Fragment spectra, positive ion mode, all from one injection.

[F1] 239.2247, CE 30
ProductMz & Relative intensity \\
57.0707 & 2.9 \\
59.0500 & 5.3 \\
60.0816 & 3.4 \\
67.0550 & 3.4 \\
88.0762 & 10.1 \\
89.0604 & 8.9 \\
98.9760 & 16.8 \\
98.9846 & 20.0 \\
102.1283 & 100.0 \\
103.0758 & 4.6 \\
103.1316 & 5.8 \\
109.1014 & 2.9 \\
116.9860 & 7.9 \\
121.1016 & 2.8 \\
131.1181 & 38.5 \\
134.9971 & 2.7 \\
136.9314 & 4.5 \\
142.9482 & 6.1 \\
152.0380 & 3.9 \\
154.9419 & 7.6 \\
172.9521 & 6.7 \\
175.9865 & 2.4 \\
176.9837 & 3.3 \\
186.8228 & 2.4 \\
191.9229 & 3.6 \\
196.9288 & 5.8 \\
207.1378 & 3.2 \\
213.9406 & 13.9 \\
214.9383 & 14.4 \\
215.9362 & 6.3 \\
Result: Low-mass fragments fit 102.1283 C6H16N+. The spectrum may be mixed. Eluted at 0.9 min.

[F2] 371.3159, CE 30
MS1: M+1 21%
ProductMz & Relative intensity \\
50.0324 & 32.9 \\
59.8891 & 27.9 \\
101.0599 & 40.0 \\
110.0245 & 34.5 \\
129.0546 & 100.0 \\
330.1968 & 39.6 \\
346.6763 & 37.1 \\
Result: Tentative composition C22H43O4+. Some main peaks are unassigned, so the spectrum may be mixed. Eluted at 0.2 min.

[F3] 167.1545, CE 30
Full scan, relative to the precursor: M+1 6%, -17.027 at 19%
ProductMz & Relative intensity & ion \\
56.0503 & 5.7 & C3H6N+ \\
57.0707 & 5.3 & C4H9+ \\
59.0614 & 6.7 & C2H7N2+ \\
67.0550 & 4.9 & C5H7+ \\
70.0660 & 12.4 & C4H8N+ \\
71.0863 & 17.7 & C5H11+ \\
72.0815 & 23.0 & C4H10N+ \\
79.0554 & 5.3 & C6H7+ \\
81.0706 & 7.2 & C6H9+ \\
83.0862 & 23.4 & C6H11+ \\
84.0815 & 12.2 & C5H10N+ \\
86.0970 & 66.9 & C5H12N+ \\
98.0966 & 7.2 & C6H12N+ \\
100.1126 & 18.8 & C6H14N+ \\
109.0653 & 5.0 &  \\
109.0764 & 6.1 & C6H9N2+ \\
110.0966 & 18.2 & C7H12N+ \\
111.0921 & 76.9 & C6H11N2+ \\
112.1125 & 12.8 & C7H14N+ \\
119.0188 & 10.8 &  \\
123.1171 & 85.6 & C9H15+ \\
127.1235 & 10.3 & C7H15N2+ \\
128.1072 & 10.9 &  \\
128.9536 & 9.4 &  \\
141.1273 & 100.0 &  \\
142.0349 & 36.5 &  \\
164.9299 & 11.8 &  \\
167.1544 & 30.1 & precursor \\
Result: Tentative composition C10H19N2+. The call may need more than this one scan. Eluted at 0.8 min.

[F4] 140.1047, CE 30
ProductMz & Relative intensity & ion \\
55.0551 & 3.0 &  \\
56.0504 & 18.0 & C3H6N+ \\
57.0708 & 7.1 & C4H9+ \\
58.0660 & 100.0 & C3H8N+ \\
59.0693 & 3.2 &  \\
67.0549 & 2.2 &  \\
70.0659 & 9.3 & C4H8N+ \\
72.0451 & 2.5 &  \\
72.0815 & 36.2 & C4H10N+ \\
82.0658 & 2.4 &  \\
83.0861 & 2.4 &  \\
84.0814 & 26.9 & C5H10N+ \\
86.0971 & 3.6 &  \\
98.9759 & 4.6 &  \\
100.1126 & 2.4 &  \\
101.0963 & 2.1 &  \\
102.1281 & 13.2 &  \\
113.0963 & 3.0 &  \\
116.9721 & 6.9 &  \\
117.9700 & 3.2 &  \\
118.9674 & 2.3 &  \\
124.1121 & 5.1 &  \\
138.0913 & 2.7 &  \\
138.1276 & 4.7 &  \\
140.1062 & 2.0 & precursor \\
Result: Tentative composition C6H15NNaO+. The spectrum may be mixed. Eluted at 0.3 min.
Chance of each structure for C6H15NO [M+Na]+: N,N-Diethylethanolamine, CCN(CC)CCO 10%; other 90%

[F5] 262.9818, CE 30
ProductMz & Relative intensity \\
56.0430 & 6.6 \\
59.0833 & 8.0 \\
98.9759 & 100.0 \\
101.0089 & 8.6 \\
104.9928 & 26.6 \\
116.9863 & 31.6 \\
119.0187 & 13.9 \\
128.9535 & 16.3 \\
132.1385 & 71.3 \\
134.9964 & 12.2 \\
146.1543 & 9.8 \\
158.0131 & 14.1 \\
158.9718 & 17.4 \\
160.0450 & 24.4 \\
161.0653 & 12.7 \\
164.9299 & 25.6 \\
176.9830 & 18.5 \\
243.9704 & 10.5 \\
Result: No annotation. The spectrum may be mixed. Eluted at 0.2 min.

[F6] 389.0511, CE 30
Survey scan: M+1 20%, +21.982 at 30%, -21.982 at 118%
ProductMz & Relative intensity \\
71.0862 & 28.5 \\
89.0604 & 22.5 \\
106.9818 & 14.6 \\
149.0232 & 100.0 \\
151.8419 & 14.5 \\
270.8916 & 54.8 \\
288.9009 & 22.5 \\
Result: Low-mass fragments fit 89.0604 C4H9O2+, 71.0862 C5H11+. Eluted at 0.9 min.

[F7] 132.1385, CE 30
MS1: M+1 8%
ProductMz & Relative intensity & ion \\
58.0660 & 5.1 & C3H8N+ \\
72.0815 & 30.1 & C4H10N+ \\
73.0849 & 1.7 &  \\
73.0893 & 1.9 &  \\
86.0971 & 47.8 & C5H12N+ \\
87.1004 & 2.6 &  \\
88.0764 & 1.3 &  \\
88.1127 & 5.6 & C5H14N+ \\
90.0919 & 49.4 & C4H12NO+ \\
91.0952 & 2.3 &  \\
93.0373 & 1.1 &  \\
100.1126 & 5.3 & C6H14N+ \\
114.1280 & 4.0 & C7H16N+ \\
115.1361 & 4.7 &  \\
130.1592 & 4.5 &  \\
132.1384 & 100.0 & precursor \\
Result: Ion C7H18NO+, likely [M+H]+ of C7H17NO; structure open. Likely class: Organonitrogen compounds. Eluted at 0.6 min.
Chance of each structure for C7H17NO [M+H]+: N-methyl-N-propylpropan-1-amine oxide, CCC[N+](C)([O-])CCC (in silico) 13%; other 87%

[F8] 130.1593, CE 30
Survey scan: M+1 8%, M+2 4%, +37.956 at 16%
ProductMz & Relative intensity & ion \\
56.0503 & 4.2 &  \\
58.0660 & 31.3 & C3H8N+ \\
70.0660 & 6.6 &  \\
72.0815 & 67.9 & C4H10N+ \\
73.0893 & 3.3 &  \\
86.0970 & 99.7 & C5H12N+ \\
88.0764 & 3.1 &  \\
88.1127 & 25.0 & C5H14N+ \\
89.0715 & 2.2 &  \\
90.0919 & 100.0 &  \\
99.0811 & 2.7 &  \\
100.1125 & 10.3 & C6H14N+ \\
114.1280 & 8.2 & C7H16N+ \\
115.1359 & 11.1 &  \\
127.1231 & 19.6 &  \\
128.1070 & 3.2 &  \\
128.1267 & 4.5 &  \\
130.1591 & 10.9 & precursor \\
Result: Composition C8H20N+; not identified further. Likely class: Organonitrogen compounds. Eluted at 0.8 min.
Chance of each structure for C8H20N [M]+: diethyl-methyl-propylazanium, CCC[N+](C)(CC)CC 6%; Tetraethylammonium, CC[N+](CC)(CC)CC 4%; other 90%

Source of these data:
Organism or sample type: Homo sapiens
MS platform: Thermo Q Exactive Orbitrap
Strain: mobilized peripheral blood CD34+ cells
Material: cultured cells
This injection: chromatography: Reversed phase; ACQUITY UPLC HSS T3 (150 x 2.1mm,1.8um); group: mPB-CD34+
Title: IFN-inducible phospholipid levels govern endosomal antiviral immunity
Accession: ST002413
